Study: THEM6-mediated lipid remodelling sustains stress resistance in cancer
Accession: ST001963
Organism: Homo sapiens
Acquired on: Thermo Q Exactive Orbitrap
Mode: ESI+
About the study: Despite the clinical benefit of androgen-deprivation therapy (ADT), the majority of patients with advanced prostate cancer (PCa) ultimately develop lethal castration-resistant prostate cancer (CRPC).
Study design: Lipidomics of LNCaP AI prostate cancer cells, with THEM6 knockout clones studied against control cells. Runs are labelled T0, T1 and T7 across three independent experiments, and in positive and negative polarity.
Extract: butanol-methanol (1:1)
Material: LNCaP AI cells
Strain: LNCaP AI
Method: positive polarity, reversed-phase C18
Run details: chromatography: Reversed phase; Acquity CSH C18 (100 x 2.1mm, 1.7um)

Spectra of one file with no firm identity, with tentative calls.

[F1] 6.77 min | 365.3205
• 67.054/2% (C5H7+)
• 81.070/7% (C6H9+)
• 95.086/3% (C7H11+)
• 157.101/13% (C12H13+)
• 159.117/13% (C12H15+)
• 166.189/2%
• 183.119/2%
• 185.043/3%
• 199.150/2%
• 203.052/3%
• 211.150/2%
• 218.998/2%
• 253.194/2% (C19H25+)
• 266.880/6%
• 365.320/100% (precursor)
Result: Ion formula probably C27H41+. The call may need more than this one scan. Estimated probability 0.66.

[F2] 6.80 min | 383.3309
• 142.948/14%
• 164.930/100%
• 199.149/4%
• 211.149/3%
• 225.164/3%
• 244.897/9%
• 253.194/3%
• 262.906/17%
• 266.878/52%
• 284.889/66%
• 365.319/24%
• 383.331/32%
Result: Ion formula probably C27H43O+. The call may need more than this one scan. Some main peaks are unassigned, so the spectrum may be mixed.

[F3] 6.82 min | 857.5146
• 79.092/7%
• 185.171/8%
• 283.019/100% (C6H13NaO9P+)
• 432.980/10%
• 575.500/13% (C35H68NaO4+)
• 715.616/11%
• 730.428/10%
Result: Probably PI 34:2, C43H79O13P, as [M+Na]+. Estimated probability 0.80.

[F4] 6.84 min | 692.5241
• 55.259/2%
• 74.791/3%
• 91.367/13%
• 184.073/100% (C5H15NO4P+)
• 398.829/4%
• 492.622/3%
• 630.887/3%
Result: Probably PC 29:0, C37H74NO8P, as [M+H]+. Estimated probability 0.89.

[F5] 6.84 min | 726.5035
• 67.897/10%
• 86.096/30% (C5H12N+)
• 140.933/11%
• 146.982/88% (C2H5NaO4P+)
• 188.829/13%
• 206.216/13%
• 335.304/12%
• 473.995/13%
• 521.928/13%
• 526.836/13%
• 543.440/100%
• 629.699/13%
• 667.429/47% (C35H65NaO8P+ loss of C3H9N)
• 726.501/27% (precursor)
Result: Probably PC 30:1, C38H74NO8P, as [M+Na]+. This ion alone may not settle the call. Estimated probability 0.87.

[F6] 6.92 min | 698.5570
• 250.252/4%
• 262.253/100% (C18H32N+)
• 280.265/9% (C18H34NO+)
• 308.932/2%
• 461.169/2%
• 488.482/2%
• 500.483/12% (C34H62NO+)
• 502.499/3%
• 518.496/24% (C34H64NO2+)
• 680.542/10%
• 681.765/2%
Result: Tentatively the lipid HexCer 34:2;O2 (C40H75NO8, [M+H]+). Estimated probability 0.62.

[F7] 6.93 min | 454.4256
• 57.070/12% (C4H9+)
• 69.049/6%
• 71.085/8% (C5H11+)
• 129.990/7%
• 138.128/9% (C9H16N+)
• 158.084/9%
• 163.036/8%
• 166.122/71% (C10H16NO+)
• 184.133/100% (C10H18NO2+)
• 270.316/31% (C18H40N+)
• 436.415/81% (C28H54NO2+ loss of H2O)
Result: [M+H]+ of C28H55NO3; a weak lead is 10-(octadecylamino)-10-oxodecanoic acid, CCCCCCCCCCCCCCCCCCNC(=O)CCCCCCCCC(=O)O or something close to it. Likely class: Fatty Acyls. Estimated probability 0.70.
Possible structures for C28H55NO3 [M+H]+ (probability): 10-(octadecylamino)-10-oxodecanoic acid, CCCCCCCCCCCCCCCCCCNC(=O)CCCCCCCCC(=O)O 0.70 | other 0.30

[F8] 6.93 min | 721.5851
• 184.073/100% (C5H15NO4P+)
Result: Ion formula probably C39H82N2O7P+. Estimated probability 0.72.
